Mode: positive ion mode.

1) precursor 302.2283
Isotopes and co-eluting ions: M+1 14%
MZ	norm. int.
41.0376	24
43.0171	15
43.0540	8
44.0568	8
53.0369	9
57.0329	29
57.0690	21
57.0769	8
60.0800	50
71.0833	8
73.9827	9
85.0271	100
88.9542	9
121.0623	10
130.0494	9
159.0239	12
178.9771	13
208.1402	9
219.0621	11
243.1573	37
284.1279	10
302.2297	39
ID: Probably CAR 9:0, C16H31NO4, as [M+H]+. (p = 0.75). RT 9.0 min. CE 20.
Annotated peaks: 302.2297 C16H32NO4+ precursor; 243.1573 C13H23O4+ loss of C3H9N; 130.0494 C5H8NO3+; 121.0623 C8H9O+; 85.0271 C4H5O2+; 71.0833 C5H11+; 60.0800 C3H10N+; 57.0690 C4H9+; 57.0329 C3H5O+; 53.0369 C4H5+; 43.0540 C3H7+; 43.0171 C2H3O+; 41.0376 C3H5+

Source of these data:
Sample origin: Homo sapiens
MS platform: Bruker TIMS tof MS
This injection: material: urine; extract: FASP filtrate; sample source: Urine; factor: Metabolite peak Area; chromatography: Reversed phase; Bruker Intensity Solo 1.8 C18-2 (2.1 × 100 mm 1.8 μm 90 Å)
Data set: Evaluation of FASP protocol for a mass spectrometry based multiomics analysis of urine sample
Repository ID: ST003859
